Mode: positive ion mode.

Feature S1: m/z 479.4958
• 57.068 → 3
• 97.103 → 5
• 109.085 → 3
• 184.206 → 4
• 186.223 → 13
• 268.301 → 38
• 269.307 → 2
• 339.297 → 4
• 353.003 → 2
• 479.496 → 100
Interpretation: Composition C31H63N2O+; not identified further. This scan alone may not settle the call. Elutes at 17.8 min.

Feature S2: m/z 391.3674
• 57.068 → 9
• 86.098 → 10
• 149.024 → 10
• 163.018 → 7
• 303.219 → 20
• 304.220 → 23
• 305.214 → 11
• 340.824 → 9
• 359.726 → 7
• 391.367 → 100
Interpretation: Tentative composition C23H48N2NaO+. This ion alone may not settle the call. Elutes at 18.0 min.

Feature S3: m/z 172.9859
• 108.951 → 3 <CH2O2PS+ (loss of C2H8S)>
• 124.967 → 4
• 134.941 → 5
• 140.929 → 5
• 140.950 → 3
• 140.982 → 5
• 141.004 → 9
• 154.975 → 29
• 159.011 → 2
• 172.986 → 100 <C3H10O2PS2+ precursor>
Interpretation: Tentative composition C3H10O2PS2+. This scan alone may not settle the call. Elutes at 18.3 min.

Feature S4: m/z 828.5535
• 86.097 → 19 <C5H12N+>
• 91.056 → 8
• 146.983 → 47 <C2H5NaO4P+>
• 149.133 → 11 <C11H17+>
• 225.166 → 11
• 441.226 → 8
• 623.505 → 8 <C41H67O4+>
• 645.488 → 86
• 769.476 → 100 <C43H71NaO8P+ (loss of C3H9N)>
• 828.550 → 89 <C46H80NNaO8P+ precursor>
Interpretation: C46H80NNaO8P+; most likely C46H80NO8P as [M+Na]+. No structure assigned. Likely class: Glycerophospholipids. Elutes at 17.4 min.

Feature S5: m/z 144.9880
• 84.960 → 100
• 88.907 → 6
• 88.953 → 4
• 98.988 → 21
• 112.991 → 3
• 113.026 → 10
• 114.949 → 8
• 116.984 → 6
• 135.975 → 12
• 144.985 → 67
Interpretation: Likely inorganic or metal-containing ion. Elutes at 18.1 min.

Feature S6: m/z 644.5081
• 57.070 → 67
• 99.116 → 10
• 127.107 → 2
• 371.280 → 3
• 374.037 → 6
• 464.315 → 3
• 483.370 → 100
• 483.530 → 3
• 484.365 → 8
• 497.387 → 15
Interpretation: Tentative formulas, best first: C43H66NO3+ 0.19. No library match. Elutes at 17.9 min.

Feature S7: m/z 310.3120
• 57.069 → 57 <C4H9+>
• 69.069 → 48 <C5H9+>
• 83.086 → 91 <C6H11+>
• 95.086 → 100 <C7H11+>
• 97.102 → 90 <C7H13+>
• 100.076 → 72 <C5H10NO+>
• 114.093 → 48
• 125.097 → 67 <C8H13O+ (loss of C12H27N)>
• 135.118 → 83
• 293.281 → 59
Interpretation: A weak lead: FA 20:1 amide, C20H39NO, [M+H]+. Elutes at 17.9 min.

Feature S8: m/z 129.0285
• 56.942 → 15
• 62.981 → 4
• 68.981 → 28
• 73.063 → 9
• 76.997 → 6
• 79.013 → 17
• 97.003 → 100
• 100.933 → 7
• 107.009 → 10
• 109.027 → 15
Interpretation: Likely inorganic or metal-containing ion. This scan alone may not settle the call. Elutes at 17.9 min.

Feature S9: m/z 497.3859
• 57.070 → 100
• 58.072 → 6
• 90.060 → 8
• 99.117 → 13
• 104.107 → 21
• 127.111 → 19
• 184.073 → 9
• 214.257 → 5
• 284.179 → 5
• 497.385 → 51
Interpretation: Formula: undetermined. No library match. Elutes at 17.5 min.

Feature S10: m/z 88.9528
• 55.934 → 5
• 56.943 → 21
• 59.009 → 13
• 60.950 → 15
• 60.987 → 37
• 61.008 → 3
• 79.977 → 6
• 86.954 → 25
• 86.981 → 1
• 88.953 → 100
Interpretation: Likely inorganic or metal-containing ion. Elutes at 18.1 min.

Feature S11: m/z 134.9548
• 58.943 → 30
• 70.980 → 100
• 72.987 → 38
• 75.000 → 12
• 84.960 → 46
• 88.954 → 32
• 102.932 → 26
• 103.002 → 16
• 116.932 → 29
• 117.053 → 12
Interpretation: Likely inorganic or metal-containing ion. Elutes at 18.3 min.

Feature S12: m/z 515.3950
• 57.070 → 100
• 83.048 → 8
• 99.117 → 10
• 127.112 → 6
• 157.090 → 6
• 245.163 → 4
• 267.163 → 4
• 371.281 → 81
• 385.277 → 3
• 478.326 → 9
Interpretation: Formula: undetermined. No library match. Elutes at 17.8 min.

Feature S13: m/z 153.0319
• 73.002 → 17
• 88.953 → 100
• 89.016 → 16
• 90.995 → 87
• 91.034 → 34
• 105.009 → 75
• 106.987 → 13
• 121.005 → 92 <C3H6O3P+ (loss of CH4O)>
• 135.020 → 35 <C4H8O3P+ (loss of H2O)>
• 144.064 → 29
Interpretation: Tentative composition C4H10O4P+. Elutes at 18.1 min.

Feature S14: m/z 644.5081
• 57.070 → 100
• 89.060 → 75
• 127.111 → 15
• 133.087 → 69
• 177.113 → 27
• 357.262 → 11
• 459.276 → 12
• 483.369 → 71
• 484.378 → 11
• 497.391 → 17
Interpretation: Formula: undetermined. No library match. Elutes at 17.4 min.

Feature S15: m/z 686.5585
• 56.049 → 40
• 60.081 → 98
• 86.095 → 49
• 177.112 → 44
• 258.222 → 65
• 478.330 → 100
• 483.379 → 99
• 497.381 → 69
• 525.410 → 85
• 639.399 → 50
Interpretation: Composition C39H76NO8+; not identified further. This scan alone may not settle the call. Elutes at 17.7 min.

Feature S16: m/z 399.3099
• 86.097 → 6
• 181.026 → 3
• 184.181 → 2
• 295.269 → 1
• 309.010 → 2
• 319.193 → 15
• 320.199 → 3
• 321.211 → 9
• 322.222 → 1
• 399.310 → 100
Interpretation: Formula: undetermined. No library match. Elutes at 17.6 min.

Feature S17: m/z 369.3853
• 57.070 → 29 <C4H9+>
• 69.068 → 5
• 85.101 → 7 <C6H13+>
• 121.098 → 5
• 130.159 → 100 <C8H20N+>
• 156.138 → 9 <C9H18NO+>
• 158.191 → 4
• 186.221 → 10
• 305.236 → 5
• 369.385 → 58 <C23H49N2O+ precursor>
Interpretation: C23H49N2O+; most likely C23H48N2O as [M+H]+. No structure assigned. Likely class: Organic carbonic acids and derivatives. Elutes at 17.6 min.
Structure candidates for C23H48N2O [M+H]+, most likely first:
- CCCCCCCCCCCCCCNC(=O)N(CCCC)CCCC (in silico) (0.14)
- none of these (0.86)

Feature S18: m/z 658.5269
• 57.070 → 53 <C4H9+>
• 83.049 → 4
• 85.102 → 4 <C6H13+>
• 99.117 → 13 <C7H15+>
• 127.111 → 10
• 133.086 → 4
• 177.112 → 4
• 371.282 → 7
• 497.384 → 100 <C29H53O6+ (loss of C8H19NO2)>
• 498.385 → 6
Interpretation: [M+NH4]+ of C37H68O8; a weak lead is CCCCC(CC)C(=O)OCC(COC(=O)C(CC)CCCC)(COC(=O)C(CC)CCCC)COC(=O)C(CC)CCCC or something close to it. Likely class: Carboxylic acids and derivatives. Elutes at 17.6 min.
Structure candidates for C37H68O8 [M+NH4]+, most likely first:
- CCCCC(CC)C(=O)OCC(COC(=O)C(CC)CCCC)(COC(=O)C(CC)CCCC)COC(=O)C(CC)CCCC (0.36)
- CCCC(CCC)C(=O)OCC(COC(=O)C(CCC)CCC)(COC(=O)C(CCC)CCC)COC(=O)C(CCC)CCC (0.13)
- CC(C)C(C(=O)OCC(COC(=O)C(C(C)C)C(C)C)(COC(=O)C(C(C)C)C(C)C)COC(=O)C(C(C)C)C(C)C)C(C)C (0.05)
- [3-octanoyloxy-2,2-bis(octanoyloxymethyl)propyl] octanoate, CCCCCCCC(=O)OCC(COC(=O)CCCCCCC)(COC(=O)CCCCCCC)COC(=O)CCCCCCC (0.04)
- none of these (0.42)

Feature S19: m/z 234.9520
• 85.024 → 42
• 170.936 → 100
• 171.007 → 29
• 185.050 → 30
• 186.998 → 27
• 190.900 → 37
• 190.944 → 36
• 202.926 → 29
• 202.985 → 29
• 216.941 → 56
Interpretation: Likely inorganic or metal-containing ion. Elutes at 18.4 min.

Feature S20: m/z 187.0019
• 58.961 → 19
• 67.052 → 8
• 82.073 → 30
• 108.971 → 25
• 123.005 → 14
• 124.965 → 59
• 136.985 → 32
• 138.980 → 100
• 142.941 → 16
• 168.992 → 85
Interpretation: Likely inorganic or metal-containing ion. Elutes at 18.2 min.

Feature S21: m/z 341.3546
• 55.054 → 10 <C4H7+>
• 57.070 → 29 <C4H9+>
• 71.086 → 11 <C5H11+>
• 130.160 → 65 <C8H20N+>
• 134.974 → 7
• 183.071 → 10
• 186.221 → 12 <C12H28N+ (loss of C9H17NO)>
• 230.898 → 11
• 295.194 → 13
• 341.353 → 100 <C21H45N2O+ precursor>
Interpretation: Tentative composition C21H45N2O+. Elutes at 18.1 min.
Structure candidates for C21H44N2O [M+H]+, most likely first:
- 1-dodecyl-3-(2,2,3,3-tetramethylbutyl)urea, CCCCCCCCCCCCNC(=O)NCC(C)(C)C(C)(C)C (0.19)
- 1-dodecyl-3-octylurea, CCCCCCCCCCCCNC(=O)NCCCCCCCC (0.09)
- none of these (0.72)

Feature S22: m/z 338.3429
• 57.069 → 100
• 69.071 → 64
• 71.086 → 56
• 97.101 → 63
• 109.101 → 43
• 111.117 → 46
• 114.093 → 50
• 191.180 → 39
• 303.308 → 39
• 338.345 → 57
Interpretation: Formula: undetermined. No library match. Elutes at 18.1 min.

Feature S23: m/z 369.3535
• 81.071 → 49
• 95.084 → 60
• 109.101 → 38 <C8H13+>
• 121.102 → 43 <C9H13+>
• 130.161 → 100
• 135.117 → 42 <C10H15+>
• 147.117 → 81 <C11H15+>
• 161.132 → 64 <C12H17+>
• 247.241 → 43 <C18H31+ (loss of C9H14)>
• 369.350 → 79 <C27H45+ precursor>
Interpretation: Composition C27H45+; not identified further. Likely class: Steroids and steroid derivatives. Elutes at 17.6 min.
Structure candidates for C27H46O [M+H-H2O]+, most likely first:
- Cholesterol, CC(C)CCCC(C)C1CCC2C3CC=C4CC(O)CCC4(C)C3CCC12C (0.26)
- 5alpha-cholest-7-en-3beta-ol, CC(C)CCCC(C)C1CCC2C3=CCC4CC(O)CCC4(C)C3CCC21C (0.09)
- CC(C)CCCC(C)C1C(O)CC2C3CC=C4CCCCC4(C)C3CCC21C (0.06)
- none of these (0.59)

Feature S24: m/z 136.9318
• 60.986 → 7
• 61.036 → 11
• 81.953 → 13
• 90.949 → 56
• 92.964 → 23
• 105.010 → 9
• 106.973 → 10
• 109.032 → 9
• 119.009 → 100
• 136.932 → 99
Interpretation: Likely inorganic or metal-containing ion. Elutes at 18.3 min.

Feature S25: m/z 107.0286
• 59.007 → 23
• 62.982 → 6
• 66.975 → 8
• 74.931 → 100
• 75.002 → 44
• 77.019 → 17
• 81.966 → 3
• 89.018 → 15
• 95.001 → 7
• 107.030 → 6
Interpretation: Mass differences fit H2O to 89.018, CH4O to 75.002. Formula: undetermined. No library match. Elutes at 18.1 min.

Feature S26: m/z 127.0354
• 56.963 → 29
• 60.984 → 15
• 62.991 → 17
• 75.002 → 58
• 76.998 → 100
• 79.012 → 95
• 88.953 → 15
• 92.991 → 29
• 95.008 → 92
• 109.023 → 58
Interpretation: Reads as magnesium adduct ion (MgC3H7N2O2+). Elutes at 18.2 min.

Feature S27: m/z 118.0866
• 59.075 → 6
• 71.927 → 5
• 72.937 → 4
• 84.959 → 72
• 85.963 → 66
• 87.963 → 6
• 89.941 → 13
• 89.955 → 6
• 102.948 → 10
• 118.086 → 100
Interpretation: Likely inorganic or metal-containing ion. Elutes at 18.3 min.

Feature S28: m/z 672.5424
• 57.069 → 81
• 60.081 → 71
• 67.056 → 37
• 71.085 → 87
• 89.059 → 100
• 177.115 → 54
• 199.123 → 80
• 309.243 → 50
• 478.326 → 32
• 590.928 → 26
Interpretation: Tentative composition C38H74NO8+. Elutes at 17.5 min.

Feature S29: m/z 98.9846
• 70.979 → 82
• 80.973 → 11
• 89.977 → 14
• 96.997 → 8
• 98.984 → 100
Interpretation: Likely inorganic or metal-containing ion. This scan alone may not settle the call. Elutes at 18.3 min.

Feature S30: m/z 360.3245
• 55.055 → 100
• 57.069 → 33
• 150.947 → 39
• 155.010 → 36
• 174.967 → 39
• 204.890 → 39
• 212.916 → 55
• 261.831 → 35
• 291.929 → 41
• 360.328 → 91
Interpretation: Formula: undetermined. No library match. Elutes at 18.1 min.

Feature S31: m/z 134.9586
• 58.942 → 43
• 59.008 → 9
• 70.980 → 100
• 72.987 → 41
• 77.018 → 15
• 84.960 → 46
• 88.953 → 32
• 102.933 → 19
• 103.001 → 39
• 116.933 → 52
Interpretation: Likely inorganic or metal-containing ion. Elutes at 18.3 min.

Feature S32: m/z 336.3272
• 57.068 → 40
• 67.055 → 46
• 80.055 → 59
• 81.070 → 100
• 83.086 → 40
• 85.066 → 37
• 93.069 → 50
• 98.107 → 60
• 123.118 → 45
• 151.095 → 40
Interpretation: Composition C22H42NO+; not identified further. Elutes at 17.5 min.

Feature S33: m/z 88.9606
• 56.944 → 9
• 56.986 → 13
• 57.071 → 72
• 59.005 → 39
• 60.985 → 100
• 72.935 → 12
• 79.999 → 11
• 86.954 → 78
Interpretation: Likely inorganic or metal-containing ion. Elutes at 18.1 min.

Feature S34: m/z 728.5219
• 86.096 → 23 <C5H12N+>
• 109.097 → 10
• 146.982 → 100 <C2H5NaO4P+>
• 184.074 → 16
• 402.905 → 12
• 523.470 → 21
• 545.452 → 45 <C33H62NaO4+ (loss of C5H14NO4P)>
• 669.448 → 72 <C35H67NaO8P+ (loss of C3H9N)>
• 670.456 → 13
• 728.521 → 75 <C38H76NNaO8P+ precursor>
Interpretation: C38H76NNaO8P+; most likely C38H76NO8P as [M+Na]+. No structure assigned. Likely class: Glycerophospholipids. Elutes at 18.0 min.

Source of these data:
Source: Mus musculus
Mass spectrometer: 6545 Q-TOF LC/MS
Study design: Bronchoalveolar lavage fluid from mice with or without induced acute respiratory distress syndrome (ARDS) was profiled by untargeted LC-MS/MS. ARDS mice received sham, LPS, or engineered extracellular vesicles (IL4 or IL10) treatments, compared with healthy controls.
Material: bronchoalveolar lavage fluid
Health: healthy
Latitude and longitude as deposited: 40.00 N, 83.02 W
Extract: chloroform-methanol-water (1:3:1)
Treatment: no ARDS, untreated
Project: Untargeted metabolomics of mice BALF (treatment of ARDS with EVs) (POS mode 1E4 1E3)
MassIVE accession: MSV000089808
